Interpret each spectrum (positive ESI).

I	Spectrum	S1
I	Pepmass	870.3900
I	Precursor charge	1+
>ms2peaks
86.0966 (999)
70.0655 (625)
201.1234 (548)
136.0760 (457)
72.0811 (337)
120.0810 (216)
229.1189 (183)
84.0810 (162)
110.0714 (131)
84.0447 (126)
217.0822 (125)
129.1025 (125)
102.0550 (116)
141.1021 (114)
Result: Tentative composition C38H60N7O14S+. It comes off at 3.6 min.
Peak formulas, by exact mass: 70.0655 C4H8N+; 72.0811 C4H10N+; 84.0447 C4H6NO+; 84.0810 C5H10N+; 86.0966 C5H12N+; 102.0550 C4H8NO2+; 110.0714 C5H8N3+; 120.0810 C8H10N+; 129.1025 C6H13N2O+; 136.0760 C8H10NO+; 141.1021 C7H13N2O+; 201.1234 C9H17N2O3+; 217.0822 C8H13N2O5+

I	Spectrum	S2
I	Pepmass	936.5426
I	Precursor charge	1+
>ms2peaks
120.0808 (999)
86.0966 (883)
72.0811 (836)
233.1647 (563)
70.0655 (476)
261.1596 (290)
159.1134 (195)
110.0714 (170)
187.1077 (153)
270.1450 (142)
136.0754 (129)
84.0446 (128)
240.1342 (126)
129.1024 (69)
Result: Tentative composition C44H74N9O13+. This ion alone may not settle the call. It comes off at 3.6 min.
Peak formulas, by exact mass: 70.0655 C4H8N+; 72.0811 C4H10N+; 84.0446 C4H6NO+; 86.0966 C5H12N+; 110.0714 C5H8N3+; 120.0808 C8H10N+; 129.1024 C6H13N2O+; 136.0754 C8H10NO+; 159.1134 C7H15N2O2+; 187.1077 C8H15N2O3+; 233.1647 C14H21N2O+; 240.1342 C11H18N3O3+; 261.1596 C15H21N2O2+; 270.1450 C12H20N3O4+

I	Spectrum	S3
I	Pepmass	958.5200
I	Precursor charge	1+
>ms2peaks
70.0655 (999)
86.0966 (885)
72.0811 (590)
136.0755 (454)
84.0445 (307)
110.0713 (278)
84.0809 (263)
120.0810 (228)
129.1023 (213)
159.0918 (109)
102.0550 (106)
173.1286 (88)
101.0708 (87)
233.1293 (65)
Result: Small ions: 173.1286 C8H17N2O2+, 159.0918 C10H11N2+, 136.0755 C8H10NO+, 129.1023 C6H13N2O+, 120.0810 C8H10N+, 110.0713 C5H8N3+, 102.0550 C4H8NO2+, 101.0708 C4H9N2O+, 86.0966 C5H12N+, 84.0809 C5H10N+, 84.0445 C4H6NO+, 72.0811 C4H10N+, 70.0655 C4H8N+. It comes off at 3.6 min.

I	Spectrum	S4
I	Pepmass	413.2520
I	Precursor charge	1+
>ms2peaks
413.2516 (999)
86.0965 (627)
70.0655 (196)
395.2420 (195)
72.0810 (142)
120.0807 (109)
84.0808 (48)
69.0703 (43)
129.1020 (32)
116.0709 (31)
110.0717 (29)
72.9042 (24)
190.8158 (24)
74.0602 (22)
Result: Ranked ion formulas (unconfirmed): C21H34N4NaO3+ (score 0.16, explains 92%). Neutral losses: H2O to 395.2420. Small ions: 129.1020 C6H13N2O+, 120.0807 C8H10N+, 86.0965 C5H12N+, 84.0808 C5H10N+, 72.0810 C4H10N+, 70.0655 C4H8N+, 69.0703 C5H9+. It comes off at 3.6 min.

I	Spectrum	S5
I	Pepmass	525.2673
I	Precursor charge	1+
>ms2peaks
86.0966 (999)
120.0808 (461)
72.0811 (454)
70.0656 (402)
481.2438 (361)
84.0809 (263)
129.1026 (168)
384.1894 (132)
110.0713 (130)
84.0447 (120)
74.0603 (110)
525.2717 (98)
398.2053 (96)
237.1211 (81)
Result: Tentative composition C26H38N4NaO6+. It comes off at 3.6 min.
Peak formulas, by exact mass: 70.0656 C4H8N+; 72.0811 C4H10N+; 74.0603 C3H8NO+; 84.0447 C4H6NO+; 84.0809 C5H10N+; 86.0966 C5H12N+; 110.0713 C5H8N3+; 120.0808 C8H10N+; 129.1026 C6H13N2O+; 237.1211 C10H18N2NaO3+; 384.1894 C19H27N3NaO4+; 398.2053 C20H29N3NaO4+; 525.2717 precursor

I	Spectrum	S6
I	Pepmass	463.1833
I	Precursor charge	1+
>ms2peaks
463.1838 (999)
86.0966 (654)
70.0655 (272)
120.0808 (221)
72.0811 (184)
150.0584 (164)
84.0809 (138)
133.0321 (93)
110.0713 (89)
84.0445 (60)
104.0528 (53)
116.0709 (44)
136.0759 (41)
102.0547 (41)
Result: Tentatively Diferuloyl putrescine, COc1cc(C=CC(=O)NCCCCNC(=O)C=Cc2ccc(O)c(OC)c2)ccc1O (C24H28N2O6, [M+Na]+). Class: Cinnamic acids and derivatives. It comes off at 3.6 min.
Peak formulas, by exact mass: 70.0655 C4H8N+; 72.0811 C4H10N+; 84.0445 C4H6NO+; 84.0809 C5H10N+; 86.0966 C5H12N+; 102.0547 C4H8NO2+; 116.0709 C5H10NO2+; 120.0808 C8H10N+; 136.0759 C8H10NO+; 463.1838 precursor
Possible structures for C24H28N2O6 [M+Na]+ (probability): 0.64 Diferuloyl putrescine, COc1cc(C=CC(=O)NCCCCNC(=O)C=Cc2ccc(O)c(OC)c2)ccc1O; 0.05 COc1ccc(C=CC(=O)NCCCCNC(=O)C=Cc2ccc(OC)c(O)c2)cc1O; 0.31 something else

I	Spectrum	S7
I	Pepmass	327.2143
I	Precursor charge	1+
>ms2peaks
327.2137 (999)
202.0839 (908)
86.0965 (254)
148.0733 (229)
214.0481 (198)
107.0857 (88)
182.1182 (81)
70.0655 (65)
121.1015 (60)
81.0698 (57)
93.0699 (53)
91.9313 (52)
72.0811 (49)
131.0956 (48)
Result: Small ions: 121.1015 C9H13+, 107.0857 C8H11+, 93.0699 C7H9+, 86.0965 C5H12N+, 81.0698 C6H9+, 72.0811 C4H10N+, 70.0655 C4H8N+. It comes off at 3.6 min.

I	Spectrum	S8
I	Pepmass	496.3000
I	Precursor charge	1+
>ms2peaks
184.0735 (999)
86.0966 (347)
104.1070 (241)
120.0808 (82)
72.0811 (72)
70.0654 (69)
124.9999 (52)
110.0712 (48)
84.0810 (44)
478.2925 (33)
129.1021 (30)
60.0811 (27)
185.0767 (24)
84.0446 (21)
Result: Ranked ion formulas (unconfirmed): C25H42N3O7+ (score 0.21, explains 93%). Small ions: 120.0808 C8H10N+, 104.1070 C5H14NO+, 86.0966 C5H12N+, 72.0811 C4H10N+, 70.0654 C4H8N+. It comes off at 3.7 min.

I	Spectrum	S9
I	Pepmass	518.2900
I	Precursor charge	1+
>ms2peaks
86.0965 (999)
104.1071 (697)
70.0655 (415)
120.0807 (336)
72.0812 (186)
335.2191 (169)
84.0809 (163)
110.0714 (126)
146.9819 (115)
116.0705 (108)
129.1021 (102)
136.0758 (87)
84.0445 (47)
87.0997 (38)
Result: Small ions: 136.0758 C8H10NO+, 129.1021 C6H13N2O+, 120.0807 C8H10N+, 116.0705 C5H10NO2+, 110.0714 C5H8N3+, 104.1071 C5H14NO+, 86.0965 C5H12N+, 84.0809 C5H10N+, 72.0812 C4H10N+, 70.0655 C4H8N+. It comes off at 3.7 min.

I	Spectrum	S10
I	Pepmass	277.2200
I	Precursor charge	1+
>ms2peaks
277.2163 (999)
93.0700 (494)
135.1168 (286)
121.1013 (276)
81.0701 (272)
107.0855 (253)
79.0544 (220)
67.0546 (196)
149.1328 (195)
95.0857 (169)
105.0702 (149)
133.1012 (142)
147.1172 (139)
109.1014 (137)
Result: Ranked ion formulas (unconfirmed): C15H33O2S+ (score 0.15, explains 92%). Small ions: 67.0546 C5H7+. It comes off at 3.8 min.

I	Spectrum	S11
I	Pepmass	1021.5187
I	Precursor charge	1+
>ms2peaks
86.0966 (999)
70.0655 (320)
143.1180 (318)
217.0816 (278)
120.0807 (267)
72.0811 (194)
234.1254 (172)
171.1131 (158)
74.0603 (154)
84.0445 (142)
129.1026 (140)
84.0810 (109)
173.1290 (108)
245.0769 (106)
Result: Tentative composition C46H73N10O16+. It comes off at 3.8 min.
Peak formulas, by exact mass: 70.0655 C4H8N+; 72.0811 C4H10N+; 74.0603 C3H8NO+; 84.0445 C4H6NO+; 84.0810 C5H10N+; 86.0966 C5H12N+; 120.0807 C8H10N+; 129.1026 C6H13N2O+; 143.1180 C7H15N2O+; 171.1131 C8H15N2O2+; 173.1290 C8H17N2O2+; 217.0816 C8H13N2O5+; 234.1254 C14H18O3+•; 245.0769 C9H13N2O6+

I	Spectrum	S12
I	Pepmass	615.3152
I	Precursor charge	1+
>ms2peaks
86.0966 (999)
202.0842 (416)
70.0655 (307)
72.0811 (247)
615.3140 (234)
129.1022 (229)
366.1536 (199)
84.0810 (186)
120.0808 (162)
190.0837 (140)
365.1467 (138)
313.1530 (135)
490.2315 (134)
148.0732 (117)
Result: Tentatively Urobilinogen, CCC1=C(C)C(Cc2[nH]c(Cc3[nH]c(CC4NC(=O)C(C)=C4CC)c(C)c3CCC(=O)O)c(CCC(=O)O)c2C)NC1=O (C33H44N4O6, [M+Na]+). Class: Tetrapyrroles and derivatives. It comes off at 3.8 min.
Peak formulas, by exact mass: 70.0655 C4H8N+; 72.0811 C4H10N+; 84.0810 C5H10N+; 86.0966 C5H12N+; 120.0808 C8H10N+; 129.1022 C6H13N2O+; 148.0732 C7H11NNaO+; 190.0837 C9H13NNaO2+; 202.0842 C10H13NNaO2+; 313.1530 C16H22N2NaO3+; 366.1536 C16H22N4O6+•; 490.2315 C26H33N3NaO5+; 615.3140 precursor
Possible structures for C33H44N4O6 [M+Na]+ (probability): 0.57 Urobilinogen, CCC1=C(C)C(Cc2[nH]c(Cc3[nH]c(CC4NC(=O)C(C)=C4CC)c(C)c3CCC(=O)O)c(CCC(=O)O)c2C)NC1=O; 0.09 CCC1=C(C)C(Cc2[nH]c(Cc3[nH]c(CC4NC(=O)C(CC)=C4C)c(C)c3CCC(=O)O)c(CCC(=O)O)c2C)NC1=O; 0.34 something else

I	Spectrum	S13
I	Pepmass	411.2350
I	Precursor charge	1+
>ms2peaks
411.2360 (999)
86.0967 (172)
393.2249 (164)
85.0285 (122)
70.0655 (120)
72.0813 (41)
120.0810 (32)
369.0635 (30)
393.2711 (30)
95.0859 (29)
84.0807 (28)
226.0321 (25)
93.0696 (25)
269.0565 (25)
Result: Ranked ion formulas (unconfirmed): C17H35N2O9+ (score 0.12, explains 77%). Neutral losses: H2O to 393.2249. Small ions: 120.0810 C8H10N+, 95.0859 C7H11+, 93.0696 C7H9+, 86.0967 C5H12N+, 85.0285 C4H5O2+, 84.0807 C5H10N+, 72.0813 C4H10N+, 70.0655 C4H8N+. It comes off at 3.8 min.

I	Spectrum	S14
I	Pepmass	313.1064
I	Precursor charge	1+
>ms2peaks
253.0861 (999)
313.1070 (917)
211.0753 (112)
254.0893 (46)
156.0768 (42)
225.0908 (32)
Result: Tentative composition C18H17O5+. It comes off at 3.9 min.
Peak formulas, by exact mass: 211.0753 C14H11O2+; 253.0861 C16H13O3+; 313.1070 precursor
Possible structures for C18H16O5 [M+H]+ (probability): 0.26 Combretastatin D-1, O=C1CCc2ccc(O)c(c2)Oc2ccc(cc2)C2OC2CO1; 0.04 O=C1CCc2ccc(O)c(c2)Oc2cccc(c2)C2OC2CO1; 0.70 something else

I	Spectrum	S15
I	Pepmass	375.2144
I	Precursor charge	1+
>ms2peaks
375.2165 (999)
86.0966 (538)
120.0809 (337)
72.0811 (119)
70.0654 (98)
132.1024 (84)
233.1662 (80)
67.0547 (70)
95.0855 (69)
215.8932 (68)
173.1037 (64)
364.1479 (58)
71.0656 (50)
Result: Small ions: 173.1037 C6H13N4O2+, 132.1024 C6H14NO2+, 120.0809 C8H10N+, 95.0855 C7H11+, 86.0966 C5H12N+, 72.0811 C4H10N+, 70.0654 C4H8N+, 67.0547 C5H7+. It comes off at 3.9 min.

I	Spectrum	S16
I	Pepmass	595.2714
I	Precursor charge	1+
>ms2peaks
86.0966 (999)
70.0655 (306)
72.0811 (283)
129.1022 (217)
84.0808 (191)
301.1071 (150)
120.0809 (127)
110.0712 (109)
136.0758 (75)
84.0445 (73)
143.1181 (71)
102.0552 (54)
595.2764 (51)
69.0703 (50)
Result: Tentative composition C26H47N2O9S2+. This ion alone may not settle the call. It comes off at 4.0 min.
Peak formulas, by exact mass: 69.0703 C5H9+; 70.0655 C4H8N+; 72.0811 C4H10N+; 84.0445 C4H6NO+; 84.0808 C5H10N+; 86.0966 C5H12N+; 102.0552 C4H8NO2+; 120.0809 C8H10N+; 129.1022 C6H13N2O+; 136.0758 C8H10NO+; 143.1181 C7H15N2O+; 595.2764 precursor

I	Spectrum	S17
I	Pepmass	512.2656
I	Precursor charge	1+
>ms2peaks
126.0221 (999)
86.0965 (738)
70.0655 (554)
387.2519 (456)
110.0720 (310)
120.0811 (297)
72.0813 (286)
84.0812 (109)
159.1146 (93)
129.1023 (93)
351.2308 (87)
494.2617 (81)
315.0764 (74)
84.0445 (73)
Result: Likely formula C26H41NO7S ([M+H]+, ion C26H42NO7S+). Class: Steroids and steroid derivatives. This scan alone may not settle the call. It comes off at 4.0 min.
Peak formulas, by exact mass: 70.0655 C4H8N+; 72.0813 C4H10N+; 84.0445 C4H6NO+; 84.0812 C5H10N+; 86.0965 C5H12N+; 120.0811 C8H10N+; 126.0221 C2H8NO3S+

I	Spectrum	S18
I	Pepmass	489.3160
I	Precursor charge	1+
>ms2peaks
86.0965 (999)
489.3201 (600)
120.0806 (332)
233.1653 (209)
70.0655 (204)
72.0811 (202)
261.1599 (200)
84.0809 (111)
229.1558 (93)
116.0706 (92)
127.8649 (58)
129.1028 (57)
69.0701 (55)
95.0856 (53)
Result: Ranked ion formulas (unconfirmed): C24H45N2O8+ (score 0.24, explains 77%). Small ions: 129.1028 C6H13N2O+, 120.0806 C8H10N+, 116.0706 C5H10NO2+, 95.0856 C7H11+, 86.0965 C5H12N+, 84.0809 C5H10N+, 72.0811 C4H10N+, 70.0655 C4H8N+, 69.0701 C5H9+. It comes off at 4.0 min.

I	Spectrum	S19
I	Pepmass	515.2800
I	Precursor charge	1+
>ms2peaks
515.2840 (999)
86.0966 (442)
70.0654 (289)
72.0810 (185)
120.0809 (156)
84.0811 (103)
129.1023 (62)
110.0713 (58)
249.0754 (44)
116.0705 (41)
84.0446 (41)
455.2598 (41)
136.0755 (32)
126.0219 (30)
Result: Small ions: 136.0755 C8H10NO+, 129.1023 C6H13N2O+, 120.0809 C8H10N+, 116.0705 C5H10NO2+, 110.0713 C5H8N3+, 86.0966 C5H12N+, 84.0811 C5H10N+, 84.0446 C4H6NO+, 72.0810 C4H10N+, 70.0654 C4H8N+. It comes off at 4.0 min.

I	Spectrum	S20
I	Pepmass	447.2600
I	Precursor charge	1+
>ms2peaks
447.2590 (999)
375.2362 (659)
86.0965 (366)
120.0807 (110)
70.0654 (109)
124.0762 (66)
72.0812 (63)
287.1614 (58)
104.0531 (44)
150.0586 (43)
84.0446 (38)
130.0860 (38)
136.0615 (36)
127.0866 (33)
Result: Tentative composition C23H35N4O5+. This ion alone may not settle the call. It comes off at 4.0 min.

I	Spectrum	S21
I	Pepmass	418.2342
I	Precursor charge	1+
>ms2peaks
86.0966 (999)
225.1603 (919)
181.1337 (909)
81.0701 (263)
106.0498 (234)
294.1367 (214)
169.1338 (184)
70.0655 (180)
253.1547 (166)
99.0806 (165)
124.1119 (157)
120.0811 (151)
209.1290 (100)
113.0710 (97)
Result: Tentative composition C22H32N3O5+. This spectrum alone may not be enough to confirm it. It comes off at 4.0 min.
Peak formulas, by exact mass: 70.0655 C4H8N+; 81.0701 C6H9+; 86.0966 C5H12N+; 99.0806 C6H11O+; 106.0498 C3H8NO3+; 113.0710 C5H9N2O+; 120.0811 C8H10N+; 124.1119 C8H14N+; 169.1338 C9H17N2O+; 181.1337 C10H17N2O+; 209.1290 C11H17N2O2+; 225.1603 C12H21N2O2+; 253.1547 C13H21N2O3+

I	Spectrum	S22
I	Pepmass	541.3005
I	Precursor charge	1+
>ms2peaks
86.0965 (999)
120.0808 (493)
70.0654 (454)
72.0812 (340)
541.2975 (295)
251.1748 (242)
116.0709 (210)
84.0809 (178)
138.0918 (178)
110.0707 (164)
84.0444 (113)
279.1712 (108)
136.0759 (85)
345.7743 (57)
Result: Tentative composition C29H41N4O6+. This scan alone may not settle the call. It comes off at 4.0 min.
Peak formulas, by exact mass: 70.0654 C4H8N+; 72.0812 C4H10N+; 84.0444 C4H6NO+; 84.0809 C5H10N+; 86.0965 C5H12N+; 110.0707 C5H8N3+; 116.0709 C5H10NO2+; 120.0808 C8H10N+; 136.0759 C8H10NO+; 138.0918 C8H12NO+; 251.1748 C14H23N2O2+; 279.1712 C15H23N2O3+; 541.2975 precursor

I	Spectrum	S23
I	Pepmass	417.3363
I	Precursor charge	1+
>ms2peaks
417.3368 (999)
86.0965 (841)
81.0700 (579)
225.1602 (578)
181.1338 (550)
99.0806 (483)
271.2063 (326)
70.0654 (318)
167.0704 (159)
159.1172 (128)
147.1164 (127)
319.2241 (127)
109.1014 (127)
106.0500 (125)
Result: Small ions: 159.1172 C12H15+, 147.1164 C11H15+, 109.1014 C8H13+, 106.0500 C3H8NO3+, 99.0806 C6H11O+, 86.0965 C5H12N+, 81.0700 C6H9+, 70.0654 C4H8N+. It comes off at 4.0 min.

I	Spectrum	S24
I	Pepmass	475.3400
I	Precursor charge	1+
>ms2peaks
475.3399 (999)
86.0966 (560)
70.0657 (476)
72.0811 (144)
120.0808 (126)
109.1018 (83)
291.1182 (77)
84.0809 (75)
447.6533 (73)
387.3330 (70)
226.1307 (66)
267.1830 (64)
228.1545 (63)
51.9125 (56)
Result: Small ions: 120.0808 C8H10N+, 109.1018 C8H13+, 86.0966 C5H12N+, 84.0809 C5H10N+, 72.0811 C4H10N+, 70.0657 C4H8N+. It comes off at 4.0 min.

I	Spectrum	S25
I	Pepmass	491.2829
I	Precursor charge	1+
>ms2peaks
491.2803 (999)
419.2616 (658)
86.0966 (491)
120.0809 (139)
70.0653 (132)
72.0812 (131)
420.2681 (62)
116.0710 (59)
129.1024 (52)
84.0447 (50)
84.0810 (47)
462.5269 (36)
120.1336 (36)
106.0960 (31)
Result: Small ions: 129.1024 C6H13N2O+, 120.0809 C8H10N+, 116.0710 C5H10NO2+, 86.0966 C5H12N+, 84.0810 C5H10N+, 84.0447 C4H6NO+, 72.0812 C4H10N+, 70.0653 C4H8N+. It comes off at 4.1 min.

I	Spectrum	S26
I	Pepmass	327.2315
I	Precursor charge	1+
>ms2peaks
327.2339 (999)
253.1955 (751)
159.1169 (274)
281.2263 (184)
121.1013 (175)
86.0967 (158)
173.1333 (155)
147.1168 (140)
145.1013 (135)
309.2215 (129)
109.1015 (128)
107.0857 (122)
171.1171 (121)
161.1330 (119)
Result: Neutral losses: H2O to 309.2215, CH2O2 to 281.2263. Small ions: 173.1333 C13H17+, 171.1171 C13H15+, 161.1330 C12H17+, 159.1169 C12H15+, 147.1168 C11H15+, 145.1013 C11H13+, 121.1013 C9H13+, 109.1015 C8H13+, 107.0857 C8H11+, 86.0967 C5H12N+. It comes off at 4.1 min.

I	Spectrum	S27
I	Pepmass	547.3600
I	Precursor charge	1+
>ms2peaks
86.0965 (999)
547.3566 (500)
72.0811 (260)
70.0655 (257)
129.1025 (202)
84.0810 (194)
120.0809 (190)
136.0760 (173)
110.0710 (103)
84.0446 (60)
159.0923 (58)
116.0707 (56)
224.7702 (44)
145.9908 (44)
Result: Ranked ion formulas (unconfirmed): C28H47N6O5+ (score 0.29, explains 92%). Small ions: 159.0923 C10H11N2+, 136.0760 C8H10NO+, 129.1025 C6H13N2O+, 120.0809 C8H10N+, 116.0707 C5H10NO2+, 110.0710 C5H8N3+, 86.0965 C5H12N+, 84.0810 C5H10N+, 84.0446 C4H6NO+, 72.0811 C4H10N+, 70.0655 C4H8N+. It comes off at 4.1 min.

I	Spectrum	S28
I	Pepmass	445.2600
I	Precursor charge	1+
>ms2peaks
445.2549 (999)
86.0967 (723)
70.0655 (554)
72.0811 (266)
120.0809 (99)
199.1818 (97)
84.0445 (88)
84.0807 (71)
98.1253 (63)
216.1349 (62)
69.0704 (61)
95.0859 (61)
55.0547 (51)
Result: Ranked ion formulas (unconfirmed): C27H33N4O2+ (score 0.60, explains 82%). Top candidate: [M+H]+ of C27H32N4O2. If C27H33N4O2+: fragment formulas: 120.0809 C8H10N+, 95.0859 C7H11+, 86.0967 C5H12N+, 84.0807 C5H10N+, 84.0445 C4H6NO+, 72.0811 C4H10N+, 70.0655 C4H8N+, 69.0704 C5H9+, 55.0547 C4H7+. It comes off at 4.1 min.

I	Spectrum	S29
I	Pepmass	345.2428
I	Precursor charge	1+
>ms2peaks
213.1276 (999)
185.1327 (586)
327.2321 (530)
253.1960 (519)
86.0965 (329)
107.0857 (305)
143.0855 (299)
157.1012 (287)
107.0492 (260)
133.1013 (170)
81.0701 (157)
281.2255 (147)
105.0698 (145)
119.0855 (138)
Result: Neutral losses: H2O to 327.2321. Small ions: 157.1012 C12H13+, 143.0855 C11H11+, 133.1013 C10H13+, 119.0855 C9H11+, 107.0857 C8H11+, 107.0492 C7H7O+, 105.0698 C8H9+, 86.0965 C5H12N+, 81.0701 C6H9+. It comes off at 4.1 min.

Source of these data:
Source: Mus musculus
MS platform: Q Exactive
Run details: extract: methanol-water (1:1); method: reverse phase C18, positive ESI, Q Exactive; material: caecum
Study: ABX 3D Mouse Plates 1-16
